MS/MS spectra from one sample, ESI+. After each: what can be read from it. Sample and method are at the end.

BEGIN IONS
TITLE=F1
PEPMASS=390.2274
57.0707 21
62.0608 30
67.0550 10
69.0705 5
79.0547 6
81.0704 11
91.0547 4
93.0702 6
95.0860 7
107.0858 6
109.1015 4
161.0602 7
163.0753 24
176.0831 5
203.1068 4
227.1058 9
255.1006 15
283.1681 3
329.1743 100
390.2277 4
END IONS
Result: Tentative composition C22H32NO5+. Confidence 0.82. CE 27.5.
Assigned peaks: 390.2277: C22H32NO5+ precursor; 329.1743: C20H25O4+ (loss of C2H7NO); 203.1068: C13H15O2+; 163.0753: C10H11O2+; 161.0602: C10H9O2+; 107.0858: C8H11+; 95.0860: C7H11+; 93.0702: C7H9+; 81.0704: C6H9+; 79.0547: C6H7+; 69.0705: C5H9+; 67.0550: C5H7+; 62.0608: C2H8NO+; 57.0707: C4H9+

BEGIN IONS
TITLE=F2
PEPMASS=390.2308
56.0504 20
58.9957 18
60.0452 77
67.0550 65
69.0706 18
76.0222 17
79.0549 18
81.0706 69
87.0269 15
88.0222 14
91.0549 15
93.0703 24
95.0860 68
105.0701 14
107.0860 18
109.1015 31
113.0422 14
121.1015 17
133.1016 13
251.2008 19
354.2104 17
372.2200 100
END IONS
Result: Ion C19H36NO5S+, likely [M+H]+ of C19H35NO5S; structure open. Confidence 0.85. CE 27.5.
Assigned peaks: 372.2200: C19H34NO4S+ (loss of H2O); 354.2104: C19H32NO3S+ (loss of 2 H2O); 251.2008: C16H27O2+; 133.1016: C10H13+; 121.1015: C9H13+; 113.0422: C6H9S+; 109.1015: C8H13+; 107.0860: C8H11+; 105.0701: C8H9+; 95.0860: C7H11+; 93.0703: C7H9+; 91.0549: C7H7+; 88.0222: C3H6NS+; 87.0269: C4H7S+; 81.0706: C6H9+; 79.0549: C6H7+; 76.0222: C2H6NS+; 69.0706: C5H9+; 67.0550: C5H7+; 60.0452: C2H6NO+; 58.9957: C2H3S+; 56.0504: C3H6N+

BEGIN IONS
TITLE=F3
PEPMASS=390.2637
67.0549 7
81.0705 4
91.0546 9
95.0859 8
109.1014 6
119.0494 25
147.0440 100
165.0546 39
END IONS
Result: The ion is C23H36NO4+. Likely class: Cinnamic acids and derivatives. Confidence 0.99. CE 27.5.
Assigned peaks: 165.0546: C9H9O3+; 147.0440: C9H7O2+; 119.0494: C8H7O+; 109.1014: C8H13+; 95.0859: C7H11+; 91.0546: C7H7+; 81.0705: C6H9+; 67.0549: C5H7+

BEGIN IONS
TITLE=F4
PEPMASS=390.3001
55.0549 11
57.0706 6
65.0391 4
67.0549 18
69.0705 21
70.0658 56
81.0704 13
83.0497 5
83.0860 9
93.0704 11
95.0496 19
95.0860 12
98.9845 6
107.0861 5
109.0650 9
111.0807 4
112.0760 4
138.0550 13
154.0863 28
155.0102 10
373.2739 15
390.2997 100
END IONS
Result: Ion C24H40NO3+, likely [M+H]+ of C24H39NO3; structure open. Confidence 0.72. CE 27.5.
Assigned peaks: 390.2997: C24H40NO3+ precursor; 373.2739: C24H37O3+ (loss of NH3); 154.0863: C8H12NO2+; 138.0550: C7H8NO2+; 112.0760: C6H10NO+; 111.0807: C7H11O+; 109.0650: C7H9O+; 107.0861: C8H11+; 95.0860: C7H11+; 95.0496: C6H7O+; 93.0704: C7H9+; 83.0860: C6H11+; 83.0497: C5H7O+; 81.0704: C6H9+; 70.0658: C4H8N+; 69.0705: C5H9+; 67.0549: C5H7+; 65.0391: C5H5+; 57.0706: C4H9+; 55.0549: C4H7+

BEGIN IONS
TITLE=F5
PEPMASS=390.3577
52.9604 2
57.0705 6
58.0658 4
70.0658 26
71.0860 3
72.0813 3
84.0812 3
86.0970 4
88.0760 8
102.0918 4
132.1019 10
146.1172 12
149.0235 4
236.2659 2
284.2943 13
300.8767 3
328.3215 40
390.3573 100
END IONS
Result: Likely CCCCCCCCCCCCCCN(CCOCCO)CCOCCO or a close isomer (C22H47NO4, [M+H]+). Likely class: Organonitrogen compounds. Confidence 0.75. CE 27.5.
Assigned peaks: 390.3573: C22H48NO4+ precursor; 328.3215: C20H42NO2+ (loss of C2H6O2); 284.2943: C18H38NO+; 146.1172: C7H16NO2+; 132.1019: C6H14NO2+; 102.0918: C5H12NO+; 88.0760: C4H10NO+; 86.0970: C5H12N+; 84.0812: C5H10N+; 72.0813: C4H10N+; 71.0860: C5H11+; 70.0658: C4H8N+; 58.0658: C3H8N+; 57.0705: C4H9+
Ranked candidates for C22H47NO4 [M+H]+: 0.75 CCCCCCCCCCCCCCN(CCOCCO)CCOCCO; 0.25 something else

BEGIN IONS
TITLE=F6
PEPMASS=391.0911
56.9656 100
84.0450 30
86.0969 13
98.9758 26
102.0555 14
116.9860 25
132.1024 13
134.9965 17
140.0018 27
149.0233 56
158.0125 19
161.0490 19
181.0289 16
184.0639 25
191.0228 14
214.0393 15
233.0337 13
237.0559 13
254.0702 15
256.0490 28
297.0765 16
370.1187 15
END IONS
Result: Small ions: 132.1024 C6H14NO2+, 102.0555 C4H8NO2+, 86.0969 C5H12N+, 84.0450 C4H6NO+. Formula: undetermined. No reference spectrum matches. CE 27.5.

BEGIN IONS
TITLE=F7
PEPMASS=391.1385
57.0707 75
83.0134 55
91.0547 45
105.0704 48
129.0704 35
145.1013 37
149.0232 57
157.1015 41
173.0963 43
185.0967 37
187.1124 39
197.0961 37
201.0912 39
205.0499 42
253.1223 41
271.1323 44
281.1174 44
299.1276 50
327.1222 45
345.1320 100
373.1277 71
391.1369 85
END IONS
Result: The ion is C20H23O8+. Confidence 0.99. CE 27.5.
Assigned peaks: 391.1369: C20H23O8+ precursor; 373.1277: C20H21O7+ (loss of H2O); 327.1222: C19H19O5+ (loss of CH2O2 + H2O); 299.1276: C18H19O4+ (loss of C2H4O4); 281.1174: C18H17O3+; 271.1323: C17H19O3+; 253.1223: C17H17O2+; 205.0499: C11H9O4+; 201.0912: C13H13O2+; 197.0961: C14H13O+; 187.1124: C13H15O+; 185.0967: C13H13O+; 173.0963: C12H13O+; 157.1015: C12H13+; 149.0232: C8H5O3+; 145.1013: C11H13+; 129.0704: C10H9+; 105.0704: C8H9+; 91.0547: C7H7+; 83.0134: C4H3O2+; 57.0707: C4H9+
Ranked candidates for C20H22O8 [M+H]+: 0.07 CC1=C2C(CC34C5CC(C(C)(C)C)C36C(OC(=O)C6O)OC24C(=O)O5)OC1=O; 0.05 CC1C(=O)OC2CCC3(C)C(=O)OC4OC5(c6ccoc6)CC1(O)C2(C)C43O5; 0.88 something else

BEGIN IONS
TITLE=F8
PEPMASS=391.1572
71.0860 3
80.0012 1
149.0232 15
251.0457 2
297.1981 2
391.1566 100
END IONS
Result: Small ions: 71.0860 C5H11+. Tentative formulas, best first: C21H27O5S+ (score 0.17, explains 57%). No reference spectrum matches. CE 27.5.

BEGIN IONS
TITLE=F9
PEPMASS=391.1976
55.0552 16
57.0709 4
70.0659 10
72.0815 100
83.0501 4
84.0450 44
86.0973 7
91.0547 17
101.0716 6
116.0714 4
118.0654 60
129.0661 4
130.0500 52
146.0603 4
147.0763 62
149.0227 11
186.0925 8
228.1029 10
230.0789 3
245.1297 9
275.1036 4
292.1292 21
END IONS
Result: Ion C19H27N4O5+, likely [M+H]+ of C19H26N4O5; structure open. Likely class: Carboxylic acids and derivatives. Confidence 0.84. CE 27.5.
Assigned peaks: 292.1292: C14H18N3O4+ (loss of C5H9NO); 275.1036: C14H15N2O4+; 245.1297: C14H17N2O2+; 228.1029: C14H14NO2+; 186.0925: C12H12NO+; 149.0227: C8H5O3+; 147.0763: C5H11N2O3+; 130.0500: C5H8NO3+; 118.0654: C8H8N+; 116.0714: C5H10NO2+; 101.0716: C4H9N2O+; 91.0547: C7H7+; 86.0973: C5H12N+; 84.0450: C4H6NO+; 83.0501: C5H7O+; 72.0815: C4H10N+; 70.0659: C4H8N+; 55.0552: C4H7+

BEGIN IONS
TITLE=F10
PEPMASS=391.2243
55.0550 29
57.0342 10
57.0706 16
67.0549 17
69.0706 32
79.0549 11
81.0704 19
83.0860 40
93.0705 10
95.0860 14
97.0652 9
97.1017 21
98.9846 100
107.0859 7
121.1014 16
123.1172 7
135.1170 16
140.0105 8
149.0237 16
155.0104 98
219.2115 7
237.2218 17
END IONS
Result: Tentative composition C19H36O6P+. Confidence 0.56. CE 27.5.
Assigned peaks: 237.2218: C16H29O+; 219.2115: C16H27+; 155.0104: C3H8O5P+; 149.0237: C8H5O3+; 135.1170: C10H15+; 123.1172: C9H15+; 121.1014: C9H13+; 107.0859: C8H11+; 98.9846: H4O4P+; 97.1017: C7H13+; 97.0652: C6H9O+; 95.0860: C7H11+; 93.0705: C7H9+; 83.0860: C6H11+; 81.0704: C6H9+; 79.0549: C6H7+; 69.0706: C5H9+; 67.0549: C5H7+; 57.0706: C4H9+; 57.0342: C3H5O+; 55.0550: C4H7+

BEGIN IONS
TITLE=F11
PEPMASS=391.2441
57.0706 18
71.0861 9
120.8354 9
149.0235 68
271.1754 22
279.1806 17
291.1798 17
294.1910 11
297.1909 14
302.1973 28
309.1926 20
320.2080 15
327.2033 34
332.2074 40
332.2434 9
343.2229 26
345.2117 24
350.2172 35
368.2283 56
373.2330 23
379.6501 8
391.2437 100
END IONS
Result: Losses from the precursor: H2O to 373.2330. Small ions: 71.0861 C5H11+. Formula: undetermined. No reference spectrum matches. CE 27.5.

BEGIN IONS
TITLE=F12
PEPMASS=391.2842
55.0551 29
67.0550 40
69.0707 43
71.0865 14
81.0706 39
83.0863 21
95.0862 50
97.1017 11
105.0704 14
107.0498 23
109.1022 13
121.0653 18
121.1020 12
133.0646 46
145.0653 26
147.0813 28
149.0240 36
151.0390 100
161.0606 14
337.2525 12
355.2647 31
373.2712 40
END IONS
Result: Ion C24H39O4+, likely [M+H]+ of C24H38O4; structure open. Confidence 0.84. CE 27.5.
Assigned peaks: 355.2647: C24H35O2+ (loss of 2 H2O); 337.2525: C24H33O+ (loss of 3 H2O); 161.0606: C10H9O2+; 151.0390: C8H7O3+; 149.0240: C8H5O3+; 147.0813: C10H11O+; 145.0653: C10H9O+; 133.0646: C9H9O+; 121.1020: C9H13+; 121.0653: C8H9O+; 109.1022: C8H13+; 107.0498: C7H7O+; 105.0704: C8H9+; 97.1017: C7H13+; 95.0862: C7H11+; 83.0863: C6H11+; 81.0706: C6H9+; 71.0865: C5H11+; 69.0707: C5H9+; 67.0550: C5H7+; 55.0551: C4H7+
Ranked candidates for C24H38O4 [M+H]+: 0.20 2-hydroxy-6-(12-oxoheptadecyl)benzoic acid, CCCCCC(=O)CCCCCCCCCCCc1cccc(O)c1C(=O)O; 0.15 Merulinic acid B, CC(O)CCCCCCC=CCCCCCCCc1cccc(O)c1C(=O)O; 0.65 something else

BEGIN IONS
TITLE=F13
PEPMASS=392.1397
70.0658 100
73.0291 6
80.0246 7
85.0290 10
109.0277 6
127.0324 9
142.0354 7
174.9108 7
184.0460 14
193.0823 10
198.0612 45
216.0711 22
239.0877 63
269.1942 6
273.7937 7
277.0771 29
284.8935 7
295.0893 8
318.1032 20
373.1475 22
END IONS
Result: Small ions: 85.0290 C4H5O2+, 80.0246 C3H2N3+. Formula: undetermined. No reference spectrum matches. CE 27.5.

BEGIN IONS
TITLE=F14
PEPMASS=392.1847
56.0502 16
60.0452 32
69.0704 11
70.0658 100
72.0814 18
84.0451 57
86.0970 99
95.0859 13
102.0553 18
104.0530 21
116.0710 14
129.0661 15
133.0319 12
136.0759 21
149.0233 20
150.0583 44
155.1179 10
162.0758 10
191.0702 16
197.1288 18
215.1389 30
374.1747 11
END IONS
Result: Tentatively Glu-Ile-Met, CCC(C)C(NC(=O)C(N)CCC(=O)O)C(=O)NC(CCSC)C(=O)O or a related isomer (C16H29N3O6S, [M+H]+). Confidence 0.51. CE 27.5.
Assigned peaks: 374.1747: C16H28N3O5S+ (loss of H2O); 215.1389: C10H19N2O3+; 197.1288: C10H17N2O2+; 191.0702: C11H11O3+; 162.0758: C6H12NO4+; 155.1179: C8H15N2O+; 150.0583: C5H12NO2S+; 149.0233: C8H5O3+; 136.0759: C8H10NO+; 133.0319: C5H9O2S+; 129.0661: C5H9N2O2+; 116.0710: C5H10NO2+; 104.0530: C4H10NS+; 102.0553: C4H8NO2+; 95.0859: C7H11+; 86.0970: C5H12N+; 84.0451: C4H6NO+; 72.0814: C4H10N+; 70.0658: C4H8N+; 69.0704: C5H9+; 60.0452: C2H6NO+; 56.0502: C3H6N+
Ranked candidates for C16H29N3O6S [M+H]+: 0.27 Glu-Ile-Met, CCC(C)C(NC(=O)C(N)CCC(=O)O)C(=O)NC(CCSC)C(=O)O; 0.12 Glu-Leu-Met, CSCCC(NC(=O)C(CC(C)C)NC(=O)C(N)CCC(=O)O)C(=O)O; 0.61 something else

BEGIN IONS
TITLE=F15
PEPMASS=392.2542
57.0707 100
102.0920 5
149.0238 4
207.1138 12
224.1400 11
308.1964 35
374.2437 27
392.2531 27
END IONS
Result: Ion C21H34N3O4+, likely [M+H]+ of C21H33N3O4; structure open. Confidence 0.74. CE 27.5.
Assigned peaks: 392.2531: C21H34N3O4+ precursor; 374.2437: C21H32N3O3+ (loss of H2O); 308.1964: C16H26N3O3+ (loss of C5H8O); 224.1400: C11H18N3O2+; 207.1138: C11H15N2O2+; 102.0920: C5H12NO+; 57.0707: C4H9+
Ranked candidates for C21H33N3O4 [M+H]+: 0.19 CC(C)(C)C(=O)Nc1cc(NC(=O)C(C)(C)C)c(O)c(NC(=O)C(C)(C)C)c1 (in silico); 0.81 something else

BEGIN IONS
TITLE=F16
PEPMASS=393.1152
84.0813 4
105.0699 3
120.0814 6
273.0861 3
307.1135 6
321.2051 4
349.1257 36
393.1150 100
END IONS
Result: Losses from the precursor: CO2 to 349.1257. Small ions: 120.0814 C8H10N+, 105.0699 C8H9+, 84.0813 C5H10N+. Formula: undetermined. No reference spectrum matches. CE 27.5.

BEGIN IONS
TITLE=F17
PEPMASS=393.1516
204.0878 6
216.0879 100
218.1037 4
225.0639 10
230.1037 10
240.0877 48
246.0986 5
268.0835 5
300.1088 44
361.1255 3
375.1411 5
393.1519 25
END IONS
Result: Tentatively COC(=O)NC(C(=O)OC)C(O)Cc1c(C)nc2n(C)c3nc[nH]c3c(=O)n12 (C16H20N6O6, [M+H]+). Confidence 0.65. CE 27.5.
Assigned peaks: 393.1519: C16H21N6O6+ precursor; 375.1411: C16H19N6O5+ (loss of H2O); 300.1088: C14H14N5O3+ (loss of C2H7NO3); 268.0835: C13H10N5O2+; 246.0986: C11H12N5O2+; 230.1037: C11H12N5O+; 218.1037: C10H12N5O+; 216.0879: C10H10N5O+
Ranked candidates for C16H20N6O6 [M+H]+: 0.65 COC(=O)NC(C(=O)OC)C(O)Cc1c(C)nc2n(C)c3nc[nH]c3c(=O)n12; 0.03 COC(=O)NC(CC(O)c1c(C)nc2n(C)c3nc[nH]c3c(=O)n12)C(=O)OC (in silico); 0.32 something else

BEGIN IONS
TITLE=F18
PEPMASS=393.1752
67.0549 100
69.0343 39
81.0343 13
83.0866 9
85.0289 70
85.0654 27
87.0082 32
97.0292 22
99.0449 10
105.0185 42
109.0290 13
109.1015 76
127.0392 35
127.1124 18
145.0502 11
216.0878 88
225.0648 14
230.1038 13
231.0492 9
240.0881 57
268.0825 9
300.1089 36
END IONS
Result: Ion C17H29O10+, likely [M+H]+ of C17H28O10; structure open. Confidence 0.81. CE 27.5.
Assigned peaks: 145.0502: C6H9O4+; 127.1124: C8H15O+; 127.0392: C6H7O3+; 109.1015: C8H13+; 109.0290: C6H5O2+; 105.0185: C3H5O4+; 99.0449: C5H7O2+; 97.0292: C5H5O2+; 87.0082: C3H3O3+; 85.0654: C5H9O+; 85.0289: C4H5O2+; 83.0866: C6H11+; 81.0343: C5H5O+; 69.0343: C4H5O+; 67.0549: C5H7+

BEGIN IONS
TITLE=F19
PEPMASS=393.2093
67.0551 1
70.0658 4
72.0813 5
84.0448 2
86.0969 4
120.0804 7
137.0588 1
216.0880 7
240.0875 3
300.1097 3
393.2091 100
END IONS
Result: Small ions: 86.0969 C5H12N+, 84.0448 C4H6NO+, 72.0813 C4H10N+. Formula: undetermined. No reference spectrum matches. CE 27.5.

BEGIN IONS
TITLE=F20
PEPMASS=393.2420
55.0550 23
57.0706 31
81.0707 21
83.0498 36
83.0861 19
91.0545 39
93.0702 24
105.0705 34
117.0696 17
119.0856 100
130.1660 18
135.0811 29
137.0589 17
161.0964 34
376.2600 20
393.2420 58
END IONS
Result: Tentative composition C26H33O3+. Confidence 0.79. CE 27.5.
Assigned peaks: 393.2420: C26H33O3+ precursor; 161.0964: C11H13O+; 135.0811: C9H11O+; 119.0856: C9H11+; 117.0696: C9H9+; 105.0705: C8H9+; 93.0702: C7H9+; 91.0545: C7H7+; 83.0861: C6H11+; 83.0498: C5H7O+; 81.0707: C6H9+; 57.0706: C4H9+; 55.0550: C4H7+

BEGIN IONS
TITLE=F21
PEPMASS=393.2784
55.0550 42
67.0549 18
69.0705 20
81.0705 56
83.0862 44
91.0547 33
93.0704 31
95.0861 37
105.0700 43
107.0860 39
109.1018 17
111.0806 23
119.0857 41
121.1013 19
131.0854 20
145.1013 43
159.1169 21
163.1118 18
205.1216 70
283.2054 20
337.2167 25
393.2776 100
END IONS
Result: Losses from the precursor: C4H8 to 337.2167. Small ions: 163.1118 C11H15O+, 159.1169 C12H15+, 145.1013 C11H13+, 131.0854 C10H11+, 121.1013 C9H13+, 119.0857 C9H11+, 111.0806 C7H11O+, 109.1018 C8H13+, 107.0860 C8H11+, 105.0700 C8H9+, 95.0861 C7H11+, 93.0704 C7H9+, 91.0547 C7H7+. Formula: undetermined. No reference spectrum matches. CE 27.5.

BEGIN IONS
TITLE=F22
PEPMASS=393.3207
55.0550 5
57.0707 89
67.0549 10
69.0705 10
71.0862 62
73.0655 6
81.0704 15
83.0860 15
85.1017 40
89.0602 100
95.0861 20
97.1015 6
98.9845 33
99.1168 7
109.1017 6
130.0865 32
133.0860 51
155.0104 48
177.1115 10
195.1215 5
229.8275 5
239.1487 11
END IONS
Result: Tentatively 2-[2-[2-[2-(2-undecoxyethoxy)ethoxy]ethoxy]ethoxy]ethanol, CCCCCCCCCCCOCCOCCOCCOCCOCCO or a related isomer (C21H44O6, [M+H]+). Likely class: Organooxygen compounds. Confidence 0.67. CE 27.5.
Assigned peaks: 239.1487: C10H23O6+; 109.1017: C8H13+; 99.1168: C7H15+; 97.1015: C7H13+; 95.0861: C7H11+; 85.1017: C6H13+; 83.0860: C6H11+; 81.0704: C6H9+; 73.0655: C4H9O+; 71.0862: C5H11+; 69.0705: C5H9+; 67.0549: C5H7+; 57.0707: C4H9+; 55.0550: C4H7+
Ranked candidates for C21H44O6 [M+H]+: 0.67 2-[2-[2-[2-(2-undecoxyethoxy)ethoxy]ethoxy]ethoxy]ethanol, CCCCCCCCCCCOCCOCCOCCOCCOCCO; 0.33 something else

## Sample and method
Source given for the study: Ginkgo biloba
MS platform: Q Exactive
Project: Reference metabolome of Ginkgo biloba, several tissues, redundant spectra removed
